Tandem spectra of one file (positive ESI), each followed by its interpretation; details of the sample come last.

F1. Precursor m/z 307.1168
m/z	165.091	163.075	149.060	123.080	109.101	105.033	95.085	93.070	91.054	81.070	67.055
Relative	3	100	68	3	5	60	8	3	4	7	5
assignment	-	C10H11O2+	C9H9O2+	-	C8H13+	C7H5O+	C7H11+	-	-	C6H9+	C5H7+
Annotation?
Tentative composition C16H19O6+. It comes off at 6.3 min.

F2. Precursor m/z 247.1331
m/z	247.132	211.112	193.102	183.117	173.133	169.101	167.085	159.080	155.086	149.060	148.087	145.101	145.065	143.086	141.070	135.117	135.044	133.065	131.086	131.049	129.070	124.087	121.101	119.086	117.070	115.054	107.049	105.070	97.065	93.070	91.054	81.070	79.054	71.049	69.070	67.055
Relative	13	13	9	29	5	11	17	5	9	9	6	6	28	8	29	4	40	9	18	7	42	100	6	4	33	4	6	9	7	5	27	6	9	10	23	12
assignment	precursor	C15H15O+	C15H13+	C14H15+	C13H17+	C13H13+	C13H11+	C11H11O+	C12H11+	C9H9O2+	-	C11H13+	C10H9O+	C11H11+	C11H9+	C10H15+	C8H7O2+	C9H9O+	C10H11+	C9H7O+	C10H9+	-	C9H13+	C9H11+	C9H9+	C9H7+	C7H7O+	C8H9+	C6H9O+	C7H9+	C7H7+	C6H9+	C6H7+	C4H7O+	C5H9+	C5H7+
Best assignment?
Ion formula C15H19O3+; adduct and structure open. It comes off at 6.4 min.

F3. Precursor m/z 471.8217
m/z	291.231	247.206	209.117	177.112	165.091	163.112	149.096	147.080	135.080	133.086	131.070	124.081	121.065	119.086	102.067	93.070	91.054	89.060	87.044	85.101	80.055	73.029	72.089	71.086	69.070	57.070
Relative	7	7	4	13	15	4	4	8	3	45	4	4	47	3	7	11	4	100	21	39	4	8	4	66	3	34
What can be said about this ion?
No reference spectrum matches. No confident formula. Small ions: 165.091 C10H13O2+, 133.086 C6H13O3+, 121.065 C8H9O+, 93.070 C7H9+, 89.060 C4H9O2+, 87.044 C4H7O2+, 85.101 C6H13+, 73.029 C3H5O2+, 71.086 C5H11+. It comes off at 6.8 min.

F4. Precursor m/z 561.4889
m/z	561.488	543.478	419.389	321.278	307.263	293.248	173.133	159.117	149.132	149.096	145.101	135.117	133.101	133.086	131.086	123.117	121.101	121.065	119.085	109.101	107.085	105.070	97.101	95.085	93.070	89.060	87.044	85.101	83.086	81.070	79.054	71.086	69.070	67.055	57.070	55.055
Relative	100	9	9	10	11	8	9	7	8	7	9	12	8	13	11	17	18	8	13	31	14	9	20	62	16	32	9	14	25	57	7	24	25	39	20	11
assignment	precursor	C36H63O3+	C28H51O2+	C21H37O2+	C20H35O2+	C19H33O2+	C13H17+	C12H15+	C11H17+	C10H13O+	C11H13+	C10H15+	C10H13+	-	C10H11+	C9H15+	C9H13+	C8H9O+	C9H11+	C8H13+	C8H11+	C8H9+	C7H13+	C7H11+	C7H9+	-	C4H7O2+	C6H13+	C6H11+	C6H9+	C6H7+	C5H11+	C5H9+	C5H7+	C4H9+	C4H7+
Which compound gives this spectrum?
Tentative composition C36H65O4+. It comes off at 6.7 min.

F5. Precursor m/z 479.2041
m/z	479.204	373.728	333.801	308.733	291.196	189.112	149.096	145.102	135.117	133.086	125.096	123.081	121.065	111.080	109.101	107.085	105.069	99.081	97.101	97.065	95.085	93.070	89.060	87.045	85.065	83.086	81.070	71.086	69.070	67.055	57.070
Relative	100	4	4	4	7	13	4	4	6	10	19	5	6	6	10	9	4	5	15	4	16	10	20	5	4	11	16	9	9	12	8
assignment	precursor	-	-	-	-	C9H17O4+	C10H13O+	-	C10H15+	-	C8H13O+	C8H11O+	C8H9O+	C7H11O+	C8H13+	C8H11+	C8H9+	C6H11O+	C7H13+	C6H9O+	C7H11+	C7H9+	-	C4H7O2+	C5H9O+	C6H11+	C6H9+	C5H11+	C5H9+	C5H7+	C4H9+
Identity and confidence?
C26H32NaO7+; most likely C26H32O7 as [M+Na]+. No structure assigned. Another ion of the same compound would help confirm this. It comes off at 6.5 min.

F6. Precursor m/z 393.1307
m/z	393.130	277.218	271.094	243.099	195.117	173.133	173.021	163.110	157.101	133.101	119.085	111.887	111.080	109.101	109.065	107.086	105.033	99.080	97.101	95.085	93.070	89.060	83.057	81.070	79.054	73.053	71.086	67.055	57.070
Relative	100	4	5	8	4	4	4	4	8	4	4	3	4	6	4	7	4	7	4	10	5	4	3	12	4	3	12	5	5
assignment	precursor	-	C14H16NaO4+	C13H16NaO3+	C15H15+	C13H17+	C8H6NaO3+	C9H16NaO+	C12H13+	C10H13+	C9H11+	-	C7H11O+	C8H13+	C7H9O+	C8H11+	C7H5O+	C6H11O+	C7H13+	C7H11+	C7H9+	-	-	C6H9+	C6H7+	-	C5H11+	C5H7+	C4H9+
Annotation?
Tentative composition C21H22NaO6+. It comes off at 6.2 min.

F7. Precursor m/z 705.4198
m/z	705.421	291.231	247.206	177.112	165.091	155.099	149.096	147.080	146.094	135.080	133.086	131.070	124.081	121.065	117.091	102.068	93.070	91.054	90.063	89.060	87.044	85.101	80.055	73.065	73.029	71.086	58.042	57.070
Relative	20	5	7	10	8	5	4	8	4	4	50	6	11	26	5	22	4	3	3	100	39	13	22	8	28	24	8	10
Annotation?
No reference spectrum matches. Tentative formulas, best first: C39H61O11+ (score 0.67, explains 84%). Top candidate: [M+H]+ of C39H60O11. If C39H61O11+: fragments: 291.231 C19H31O2+, 247.206 C17H27O+, 165.091 C10H13O2+, 147.080 C10H11O+, 131.070 C6H11O3+, 121.065 C8H9O+, 117.091 C6H13O2+, 87.044 C4H7O2+, 85.101 C6H13+, 73.065 C4H9O+, 73.029 C3H5O2+, 71.086 C5H11+, 57.070 C4H9+. It comes off at 6.6 min.

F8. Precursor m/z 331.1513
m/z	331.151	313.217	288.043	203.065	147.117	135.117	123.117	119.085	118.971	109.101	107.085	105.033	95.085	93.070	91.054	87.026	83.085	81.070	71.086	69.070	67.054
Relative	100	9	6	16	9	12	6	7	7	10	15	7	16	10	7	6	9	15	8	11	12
assignment	precursor	-	-	-	C11H15+	C10H15+	C9H15+	C9H11+	-	C8H13+	C8H11+	C7H5O+	C7H11+	C7H9+	C7H7+	-	C6H11+	C6H9+	C5H11+	C5H9+	C5H7+
Best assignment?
Tentative composition C17H24NaO5+. It comes off at 6.3 min.

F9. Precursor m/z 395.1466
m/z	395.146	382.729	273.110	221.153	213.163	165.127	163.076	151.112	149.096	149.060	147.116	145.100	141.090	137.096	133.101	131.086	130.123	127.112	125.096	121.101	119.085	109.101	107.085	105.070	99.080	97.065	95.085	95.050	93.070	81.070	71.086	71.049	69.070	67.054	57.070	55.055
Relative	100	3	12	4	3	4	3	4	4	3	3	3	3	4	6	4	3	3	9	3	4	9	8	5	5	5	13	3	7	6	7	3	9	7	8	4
assignment	precursor	-	C14H18NaO4+	C14H21O2+	C16H21+	C11H17O+	-	C10H15O+	C10H13O+	C9H9O2+	C11H15+	C11H13+	C8H13O2+	C9H13O+	C10H13+	C10H11+	-	C8H15O+	C8H13O+	C9H13+	C9H11+	C8H13+	C8H11+	C8H9+	C6H11O+	C6H9O+	C7H11+	C6H7O+	C7H9+	C6H9+	C5H11+	C4H7O+	C5H9+	C5H7+	C4H9+	C4H7+
Best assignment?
C21H24NaO6+; most likely C21H24O6 as [M+Na]+. No structure assigned. It comes off at 6.3 min.

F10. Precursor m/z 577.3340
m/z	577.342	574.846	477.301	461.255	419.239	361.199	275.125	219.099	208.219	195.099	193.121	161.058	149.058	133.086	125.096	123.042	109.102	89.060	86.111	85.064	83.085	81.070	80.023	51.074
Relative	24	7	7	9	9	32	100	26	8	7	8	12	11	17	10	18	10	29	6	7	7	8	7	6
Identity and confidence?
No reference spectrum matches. No confident formula. Small ions: 133.086 C6H13O3+, 125.096 C8H13O+, 89.060 C4H9O2+, 85.064 C5H9O+, 83.085 C6H11+, 81.070 C6H9+. It comes off at 6.1 min.

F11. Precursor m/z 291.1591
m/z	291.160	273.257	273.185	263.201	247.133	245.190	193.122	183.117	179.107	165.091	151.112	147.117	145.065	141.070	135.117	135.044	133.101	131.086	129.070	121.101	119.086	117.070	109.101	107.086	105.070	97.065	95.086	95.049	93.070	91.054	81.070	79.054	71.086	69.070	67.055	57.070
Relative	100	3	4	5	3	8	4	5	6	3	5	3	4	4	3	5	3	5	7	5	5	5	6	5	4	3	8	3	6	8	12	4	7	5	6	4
assignment	precursor	-	-	-	C15H19O3+	-	C12H17O2+	C14H15+	C11H15O2+	C10H13O2+	C10H15O+	C11H15+	C10H9O+	C11H9+	C10H15+	C8H7O2+	C10H13+	C10H11+	C10H9+	C9H13+	C9H11+	C9H9+	C8H13+	C8H11+	C8H9+	C6H9O+	C7H11+	C6H7O+	C7H9+	C7H7+	C6H9+	C6H7+	C5H11+	C5H9+	C5H7+	C4H9+
Identity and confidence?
Tentative composition C17H23O4+. It comes off at 6.4 min.

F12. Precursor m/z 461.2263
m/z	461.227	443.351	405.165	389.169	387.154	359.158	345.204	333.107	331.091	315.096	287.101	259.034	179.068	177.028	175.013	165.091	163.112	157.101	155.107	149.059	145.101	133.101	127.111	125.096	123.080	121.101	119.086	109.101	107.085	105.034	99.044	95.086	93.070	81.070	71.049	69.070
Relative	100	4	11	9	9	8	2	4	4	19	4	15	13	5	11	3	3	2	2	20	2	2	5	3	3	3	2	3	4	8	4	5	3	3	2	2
assignment	precursor	-	C16H31NaO8P+	C16H31NaO7P+	C16H29NaO7P+	C15H29NaO6P+	-	C12H23NaO7P+	C12H21NaO7P+	C12H21NaO6P+	C11H21NaO5P+	C8H13NaO6P+	C8H12NaO3+	C4H11NaO4P+	C4H9NaO4P+	C10H13O2+	C11H15O+	C12H13+	C9H15O2+	C9H9O2+	C11H13+	C10H13+	C8H15O+	C8H13O+	C8H11O+	C9H13+	C9H11+	C8H13+	C8H11+	C7H5O+	C5H7O2+	C7H11+	C7H9+	C6H9+	C4H7O+	C5H9+
Which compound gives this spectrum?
C20H39NaO8P+; most likely C20H39O8P as [M+Na]+. No structure assigned. Another ion of the same compound would help confirm this. It comes off at 6.1 min.

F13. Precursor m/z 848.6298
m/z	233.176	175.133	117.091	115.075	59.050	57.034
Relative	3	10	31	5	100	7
assignment	-	C9H19O3+	C6H13O2+	C6H11O2+	C3H7O+	C3H5O+
Annotation?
[M+NH4]+ of C42H86O15, probably CC(O)COC(C)COC(C)COC(C)COC(C)COC(C)COC(C)COC(C)COC(C)COC(C)COC(C)COC(C)COC(C)COC(C)CO. It comes off at 6.4 min.
Structure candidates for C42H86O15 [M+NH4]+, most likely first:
- CC(O)COC(C)COC(C)COC(C)COC(C)COC(C)COC(C)COC(C)COC(C)COC(C)COC(C)COC(C)COC(C)COC(C)CO, p=0.77
- not listed, p=0.23

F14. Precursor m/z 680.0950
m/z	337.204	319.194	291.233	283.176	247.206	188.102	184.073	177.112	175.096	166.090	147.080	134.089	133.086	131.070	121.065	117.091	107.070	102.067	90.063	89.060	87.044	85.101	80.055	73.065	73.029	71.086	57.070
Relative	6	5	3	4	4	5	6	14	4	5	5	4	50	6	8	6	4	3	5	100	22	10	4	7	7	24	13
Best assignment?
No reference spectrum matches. No confident formula. Small ions: 133.086 C6H13O3+, 131.070 C6H11O3+, 121.065 C8H9O+, 117.091 C6H13O2+, 89.060 C4H9O2+, 87.044 C4H7O2+, 85.101 C6H13+, 73.065 C4H9O+, 73.029 C3H5O2+, 71.086 C5H11+, 57.070 C4H9+. It comes off at 6.5 min.

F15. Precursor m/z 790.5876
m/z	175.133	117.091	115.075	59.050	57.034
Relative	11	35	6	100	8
assignment	C9H19O3+	C6H13O2+	C6H11O2+	C3H7O+	C3H5O+
What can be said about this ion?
[M+NH4]+ of C39H80O14, probably CC(O)COC(C)COC(C)COC(C)COC(C)COC(C)COC(C)COC(C)COC(C)COC(C)COC(C)COC(C)COC(C)CO. Likely class: Organooxygen compounds. It comes off at 6.2 min.
Structure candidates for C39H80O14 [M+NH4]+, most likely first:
- CC(O)COC(C)COC(C)COC(C)COC(C)COC(C)COC(C)COC(C)COC(C)COC(C)COC(C)COC(C)COC(C)CO, p=0.77
- not listed, p=0.23

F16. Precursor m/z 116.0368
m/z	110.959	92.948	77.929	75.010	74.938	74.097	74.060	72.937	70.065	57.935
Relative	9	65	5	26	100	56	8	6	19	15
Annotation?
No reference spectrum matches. No confident formula. It comes off at 6.4 min.

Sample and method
Mass spectrometer: Q Exactive
Study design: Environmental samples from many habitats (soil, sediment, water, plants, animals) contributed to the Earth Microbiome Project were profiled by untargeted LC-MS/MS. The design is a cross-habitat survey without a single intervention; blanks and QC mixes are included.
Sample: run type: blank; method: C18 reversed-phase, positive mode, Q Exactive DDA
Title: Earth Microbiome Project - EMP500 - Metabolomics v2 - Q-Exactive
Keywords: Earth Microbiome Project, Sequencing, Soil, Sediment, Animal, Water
